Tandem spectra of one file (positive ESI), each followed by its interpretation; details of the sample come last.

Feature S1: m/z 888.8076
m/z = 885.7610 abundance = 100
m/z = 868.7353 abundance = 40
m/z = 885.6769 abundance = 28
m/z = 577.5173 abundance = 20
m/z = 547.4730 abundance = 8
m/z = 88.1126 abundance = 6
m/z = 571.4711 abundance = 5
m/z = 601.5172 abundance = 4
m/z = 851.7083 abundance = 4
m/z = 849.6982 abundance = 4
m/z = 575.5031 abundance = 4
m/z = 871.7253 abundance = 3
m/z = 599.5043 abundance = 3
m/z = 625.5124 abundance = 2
The ion is C56H106NO6+. Much of the strong signal is not assigned to this ion. RT 10.0 min.

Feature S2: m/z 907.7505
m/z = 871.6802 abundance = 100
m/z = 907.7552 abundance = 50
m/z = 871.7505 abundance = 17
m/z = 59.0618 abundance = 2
Ion formula probably C57H99N2O6+. This ion alone may not settle the call. Much of the strong signal is not assigned to this ion. RT 9.8 min.

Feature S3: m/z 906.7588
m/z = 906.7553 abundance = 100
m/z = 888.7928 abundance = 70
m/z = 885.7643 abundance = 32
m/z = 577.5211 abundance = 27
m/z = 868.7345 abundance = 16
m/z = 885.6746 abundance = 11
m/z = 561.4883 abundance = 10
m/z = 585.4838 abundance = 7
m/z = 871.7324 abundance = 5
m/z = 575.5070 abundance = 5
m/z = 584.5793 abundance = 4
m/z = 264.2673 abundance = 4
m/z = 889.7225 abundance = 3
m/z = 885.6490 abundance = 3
Ion formula probably C58H100NO6+. A better scan would help confirm this. RT 10.0 min.

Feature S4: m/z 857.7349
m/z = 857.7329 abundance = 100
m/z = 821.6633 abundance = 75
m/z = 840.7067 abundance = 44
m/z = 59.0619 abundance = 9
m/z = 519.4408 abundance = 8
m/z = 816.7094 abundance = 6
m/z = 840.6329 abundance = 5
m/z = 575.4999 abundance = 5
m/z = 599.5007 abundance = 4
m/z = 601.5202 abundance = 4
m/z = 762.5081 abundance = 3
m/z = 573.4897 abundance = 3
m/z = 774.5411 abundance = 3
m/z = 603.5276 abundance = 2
Ion formula probably C53H97N2O6+. This ion alone may not settle the call. RT 9.8 min.

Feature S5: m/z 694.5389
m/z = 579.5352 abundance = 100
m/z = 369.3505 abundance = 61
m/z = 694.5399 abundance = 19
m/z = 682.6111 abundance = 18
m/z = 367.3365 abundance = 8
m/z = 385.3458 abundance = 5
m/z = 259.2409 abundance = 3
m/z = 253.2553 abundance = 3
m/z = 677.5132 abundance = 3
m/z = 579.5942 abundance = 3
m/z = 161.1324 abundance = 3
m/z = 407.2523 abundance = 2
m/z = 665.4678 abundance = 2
The ion is C37H77NO8P+. A better scan would help confirm this. RT 9.9 min.

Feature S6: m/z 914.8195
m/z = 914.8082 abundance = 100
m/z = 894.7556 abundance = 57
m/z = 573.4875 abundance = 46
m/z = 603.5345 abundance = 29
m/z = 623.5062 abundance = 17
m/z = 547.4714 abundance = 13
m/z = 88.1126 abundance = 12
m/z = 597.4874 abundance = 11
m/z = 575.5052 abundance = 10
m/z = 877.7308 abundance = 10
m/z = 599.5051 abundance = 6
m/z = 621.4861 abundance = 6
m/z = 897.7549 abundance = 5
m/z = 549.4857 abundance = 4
Ion formula probably C58H108NO6+. RT 10.0 min.
Peaks:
  914.8082 precursor
  603.5345 C39H71O4+
  599.5051 C39H67O4+
  575.5052 C37H67O4+
  573.4875 C37H65O4+
  549.4857 C35H65O4+
  547.4714 C35H63O4+

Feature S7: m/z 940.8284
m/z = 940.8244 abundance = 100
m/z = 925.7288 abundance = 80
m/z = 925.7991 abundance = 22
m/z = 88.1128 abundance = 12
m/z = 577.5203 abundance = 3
Ion formula probably C60H110NO6+. A better scan would help confirm this. RT 10.1 min.

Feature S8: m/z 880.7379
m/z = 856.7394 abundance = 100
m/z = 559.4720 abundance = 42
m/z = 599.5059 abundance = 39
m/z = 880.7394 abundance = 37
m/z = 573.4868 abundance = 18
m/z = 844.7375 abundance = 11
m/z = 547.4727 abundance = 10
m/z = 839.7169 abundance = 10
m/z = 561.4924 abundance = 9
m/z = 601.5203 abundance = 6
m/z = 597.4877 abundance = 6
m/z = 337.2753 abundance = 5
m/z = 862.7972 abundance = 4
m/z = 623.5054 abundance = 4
The ion is C56H98NO6+. Likely class: Glycerolipids. RT 10.0 min.
Peaks:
  880.7394 precursor
  839.7169 C54H95O6+
  601.5203 C39H69O4+
  599.5059 C39H67O4+
  597.4877 C39H65O4+
  573.4868 C37H65O4+
  559.4720 C36H63O4+
  547.4727 C35H63O4+
  337.2753 C21H37O3+

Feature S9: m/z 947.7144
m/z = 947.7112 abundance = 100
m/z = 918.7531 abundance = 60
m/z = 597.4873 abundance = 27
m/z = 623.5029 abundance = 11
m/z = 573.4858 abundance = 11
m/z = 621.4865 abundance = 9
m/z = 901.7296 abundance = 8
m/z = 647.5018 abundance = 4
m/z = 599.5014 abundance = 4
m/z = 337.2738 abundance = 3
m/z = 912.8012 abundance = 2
Ion formula probably C61H96NaO6+. This ion alone may not settle the call. RT 9.9 min.

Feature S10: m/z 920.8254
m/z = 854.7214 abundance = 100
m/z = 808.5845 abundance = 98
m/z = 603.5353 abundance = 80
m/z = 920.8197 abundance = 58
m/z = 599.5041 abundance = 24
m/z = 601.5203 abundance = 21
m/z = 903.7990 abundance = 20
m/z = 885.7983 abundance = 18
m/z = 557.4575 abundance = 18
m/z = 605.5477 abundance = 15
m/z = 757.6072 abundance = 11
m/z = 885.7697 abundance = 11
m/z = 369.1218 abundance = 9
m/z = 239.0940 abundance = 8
The ion is C57H110NO7+. A better scan would help confirm this. RT 9.7 min.

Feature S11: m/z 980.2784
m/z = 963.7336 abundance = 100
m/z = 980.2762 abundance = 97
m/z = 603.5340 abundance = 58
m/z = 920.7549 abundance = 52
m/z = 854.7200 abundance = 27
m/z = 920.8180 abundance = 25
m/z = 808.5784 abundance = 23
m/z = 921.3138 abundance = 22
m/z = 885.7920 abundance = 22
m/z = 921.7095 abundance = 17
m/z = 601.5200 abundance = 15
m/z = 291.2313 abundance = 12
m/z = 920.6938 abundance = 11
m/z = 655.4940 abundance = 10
Likely siloxane background ion. A better scan would help confirm this. RT 9.7 min.

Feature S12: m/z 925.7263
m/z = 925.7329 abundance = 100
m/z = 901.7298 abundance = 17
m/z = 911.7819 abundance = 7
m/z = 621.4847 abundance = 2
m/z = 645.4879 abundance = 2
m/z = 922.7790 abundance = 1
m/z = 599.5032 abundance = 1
Ion formula probably C59H98NaO6+. RT 10.1 min.

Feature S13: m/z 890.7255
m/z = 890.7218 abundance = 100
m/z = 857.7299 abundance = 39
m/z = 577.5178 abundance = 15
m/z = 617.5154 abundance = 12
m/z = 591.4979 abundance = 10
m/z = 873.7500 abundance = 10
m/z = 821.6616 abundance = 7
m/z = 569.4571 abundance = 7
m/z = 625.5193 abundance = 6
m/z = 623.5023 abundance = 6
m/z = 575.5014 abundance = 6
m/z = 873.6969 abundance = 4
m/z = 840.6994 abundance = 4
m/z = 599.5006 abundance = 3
The ion is C57H96NO6+. Likely class: Glycerolipids. RT 9.8 min.
Peaks:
  890.7218 precursor
  873.6969 C57H93O6+
  821.6616 C53H89O6+
  625.5193 C41H69O4+
  623.5023 C41H67O4+
  617.5154 C39H69O5+
  599.5006 C39H67O4+
  591.4979 C37H67O5+
  577.5178 C37H69O4+
  575.5014 C37H67O4+
  569.4571 C37H61O4+

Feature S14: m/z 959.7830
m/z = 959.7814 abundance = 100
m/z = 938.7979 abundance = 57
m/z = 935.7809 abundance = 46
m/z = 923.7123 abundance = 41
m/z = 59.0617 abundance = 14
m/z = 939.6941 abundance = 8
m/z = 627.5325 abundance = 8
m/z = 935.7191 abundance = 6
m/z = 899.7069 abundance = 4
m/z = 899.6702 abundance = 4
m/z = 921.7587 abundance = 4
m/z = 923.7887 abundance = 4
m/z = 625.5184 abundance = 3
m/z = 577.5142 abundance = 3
Ion formula probably C61H103N2O6+. This ion alone may not settle the call. RT 9.9 min.

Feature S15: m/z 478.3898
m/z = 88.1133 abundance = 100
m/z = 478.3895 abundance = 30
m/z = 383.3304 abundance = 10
Ion formula probably C29H52NO4+. A better scan would help confirm this. RT 9.7 min.
Peaks:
  478.3895 precursor
  383.3304 C27H43O+
  88.1133 C5H14N+

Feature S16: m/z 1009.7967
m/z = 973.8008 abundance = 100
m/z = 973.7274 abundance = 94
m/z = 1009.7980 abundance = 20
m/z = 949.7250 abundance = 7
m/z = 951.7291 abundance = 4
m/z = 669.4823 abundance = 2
Ion formula probably C65H105N2O6+. This ion alone may not settle the call. RT 10.0 min.

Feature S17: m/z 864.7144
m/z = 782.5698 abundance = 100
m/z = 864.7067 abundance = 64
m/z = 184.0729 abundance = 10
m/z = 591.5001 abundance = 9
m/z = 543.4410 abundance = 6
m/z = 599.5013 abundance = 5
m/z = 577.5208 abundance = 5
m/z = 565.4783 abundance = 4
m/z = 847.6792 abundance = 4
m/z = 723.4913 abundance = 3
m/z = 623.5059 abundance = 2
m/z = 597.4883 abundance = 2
Ion formula probably C55H94NO6+. A better scan would help confirm this. Much of the strong signal is not assigned to this ion. RT 9.6 min.

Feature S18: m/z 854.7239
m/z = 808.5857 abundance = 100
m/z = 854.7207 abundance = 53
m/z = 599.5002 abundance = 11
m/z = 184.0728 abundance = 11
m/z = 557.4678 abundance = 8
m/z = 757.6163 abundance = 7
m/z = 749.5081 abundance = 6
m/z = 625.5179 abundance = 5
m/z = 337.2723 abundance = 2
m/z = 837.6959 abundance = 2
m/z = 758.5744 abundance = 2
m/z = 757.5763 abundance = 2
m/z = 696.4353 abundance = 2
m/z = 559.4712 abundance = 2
Ion formula probably C54H96NO6+. Much of the strong signal is not assigned to this ion. RT 9.7 min.

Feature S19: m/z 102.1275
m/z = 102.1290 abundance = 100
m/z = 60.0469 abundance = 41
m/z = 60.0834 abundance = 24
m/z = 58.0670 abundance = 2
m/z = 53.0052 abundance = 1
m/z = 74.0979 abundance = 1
Ion formula probably C6H16N+. RT 9.7 min.

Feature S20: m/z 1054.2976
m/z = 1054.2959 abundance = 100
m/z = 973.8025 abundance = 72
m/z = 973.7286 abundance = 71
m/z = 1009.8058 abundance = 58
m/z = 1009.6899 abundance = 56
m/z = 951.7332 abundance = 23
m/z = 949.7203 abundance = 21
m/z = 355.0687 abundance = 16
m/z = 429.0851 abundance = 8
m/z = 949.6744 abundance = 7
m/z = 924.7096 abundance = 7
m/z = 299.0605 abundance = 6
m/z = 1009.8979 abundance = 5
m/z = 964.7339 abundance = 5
Likely siloxane background ion. A better scan would help confirm this. RT 10.0 min.

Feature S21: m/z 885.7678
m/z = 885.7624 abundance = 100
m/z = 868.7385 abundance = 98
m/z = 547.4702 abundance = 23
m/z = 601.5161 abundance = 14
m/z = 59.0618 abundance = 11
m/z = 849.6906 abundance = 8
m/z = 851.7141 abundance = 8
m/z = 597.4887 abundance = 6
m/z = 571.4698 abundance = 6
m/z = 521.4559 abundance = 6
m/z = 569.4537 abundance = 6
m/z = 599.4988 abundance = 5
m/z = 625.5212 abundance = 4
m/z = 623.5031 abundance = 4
Ion formula probably C55H101N2O6+. RT 10.0 min.
Peaks:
  885.7624 precursor
  868.7385 C55H98NO6+
  625.5212 C41H69O4+
  623.5031 C36H67N2O6+
  597.4887 C39H65O4+

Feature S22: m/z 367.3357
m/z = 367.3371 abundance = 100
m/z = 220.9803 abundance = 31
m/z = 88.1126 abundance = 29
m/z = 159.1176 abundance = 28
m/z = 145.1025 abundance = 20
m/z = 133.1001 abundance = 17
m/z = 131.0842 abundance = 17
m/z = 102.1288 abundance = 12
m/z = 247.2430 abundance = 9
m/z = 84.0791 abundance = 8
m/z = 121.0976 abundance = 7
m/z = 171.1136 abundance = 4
Low-mass fragments fit 159.1176 C12H15+, 102.1288 C6H16N+, 88.1126 C5H14N+. No formula scored well. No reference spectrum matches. RT 9.8 min.

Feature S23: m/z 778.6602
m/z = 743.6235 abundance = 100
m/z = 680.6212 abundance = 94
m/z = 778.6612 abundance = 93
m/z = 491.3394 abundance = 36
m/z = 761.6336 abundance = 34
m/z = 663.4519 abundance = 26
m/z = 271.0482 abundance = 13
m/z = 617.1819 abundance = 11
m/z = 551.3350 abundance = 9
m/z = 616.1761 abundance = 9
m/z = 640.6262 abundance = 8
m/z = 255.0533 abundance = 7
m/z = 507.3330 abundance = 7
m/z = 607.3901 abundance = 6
Losses from the precursor: NH3 to 761.6336, H2O + NH3 to 743.6235. No formula scored well. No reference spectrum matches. RT 9.6 min.

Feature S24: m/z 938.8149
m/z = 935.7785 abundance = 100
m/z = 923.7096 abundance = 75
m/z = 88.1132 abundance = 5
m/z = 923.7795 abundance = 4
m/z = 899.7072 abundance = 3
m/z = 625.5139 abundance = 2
Ion formula probably C60H108NO6+. A better scan would help confirm this. Much of the strong signal is not assigned to this ion. RT 9.9 min.

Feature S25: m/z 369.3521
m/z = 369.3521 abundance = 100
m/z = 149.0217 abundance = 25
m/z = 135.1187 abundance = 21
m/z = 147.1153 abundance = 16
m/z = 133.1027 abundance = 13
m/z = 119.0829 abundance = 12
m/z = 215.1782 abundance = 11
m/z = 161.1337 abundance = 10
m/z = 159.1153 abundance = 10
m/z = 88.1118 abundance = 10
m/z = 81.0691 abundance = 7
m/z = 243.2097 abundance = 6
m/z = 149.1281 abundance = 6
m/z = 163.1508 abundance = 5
The ion is C27H45+. Possibly formed in the source. RT 9.9 min.

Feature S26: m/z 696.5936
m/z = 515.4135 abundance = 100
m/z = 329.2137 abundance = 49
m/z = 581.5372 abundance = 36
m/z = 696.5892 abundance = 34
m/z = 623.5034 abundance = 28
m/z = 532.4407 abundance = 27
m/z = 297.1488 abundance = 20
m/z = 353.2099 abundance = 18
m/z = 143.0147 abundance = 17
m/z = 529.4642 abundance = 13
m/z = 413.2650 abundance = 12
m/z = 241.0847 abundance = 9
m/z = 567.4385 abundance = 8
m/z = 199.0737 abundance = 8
Ion formula probably C45H78NO4+. A better scan would help confirm this. RT 9.7 min.
Peaks:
  696.5892 precursor
  623.5034 C41H67O4+
  567.4385 C37H59O4+
  529.4642 C35H61O3+
  353.2099 C23H29O3+
  329.2137 C24H27N+•
  297.1488 C19H21O3+
  241.0847 C15H13O3+

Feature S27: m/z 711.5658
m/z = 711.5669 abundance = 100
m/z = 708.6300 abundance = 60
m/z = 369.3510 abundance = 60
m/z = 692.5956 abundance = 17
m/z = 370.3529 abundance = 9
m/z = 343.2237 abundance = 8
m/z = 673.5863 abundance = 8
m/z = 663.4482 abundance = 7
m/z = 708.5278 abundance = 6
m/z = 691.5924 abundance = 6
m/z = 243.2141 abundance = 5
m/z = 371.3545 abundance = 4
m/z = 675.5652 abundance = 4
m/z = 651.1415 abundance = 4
Ion formula probably C47H76NaO3+. This ion alone may not settle the call. RT 9.9 min.

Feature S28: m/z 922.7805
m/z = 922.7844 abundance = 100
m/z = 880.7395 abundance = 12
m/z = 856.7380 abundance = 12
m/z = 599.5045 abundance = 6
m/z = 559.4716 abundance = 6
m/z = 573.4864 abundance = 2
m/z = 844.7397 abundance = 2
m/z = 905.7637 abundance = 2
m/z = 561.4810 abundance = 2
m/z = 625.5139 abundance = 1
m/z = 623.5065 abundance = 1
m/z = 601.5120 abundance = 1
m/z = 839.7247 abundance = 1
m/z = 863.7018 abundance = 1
Ion formula probably C59H104NO6+. A better scan would help confirm this. RT 10.0 min.
Peaks:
  922.7844 precursor
  905.7637 C59H101O6+
  880.7395 C56H98NO6+
  856.7380 C54H98NO6+
  844.7397 C53H98NO6+
  839.7247 C58H95O3+
  625.5139 C41H69O4+
  623.5065 C41H67O4+
  599.5045 C39H67O4+
  573.4864 C37H65O4+
  559.4716 C36H63O4+

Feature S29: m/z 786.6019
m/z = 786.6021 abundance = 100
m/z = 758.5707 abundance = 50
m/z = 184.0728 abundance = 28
Ion formula probably C44H85NO8P+. Likely class: Glycerophospholipids. RT 9.7 min.
Peaks:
  786.6021 precursor
  758.5707 C42H81NO8P+
  184.0728 C5H15NO4P+

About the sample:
Source: Mus musculus
Material: plasma
Time: 10 months
Treatment: maternal Mediterranean diet plus BPA
Dataset: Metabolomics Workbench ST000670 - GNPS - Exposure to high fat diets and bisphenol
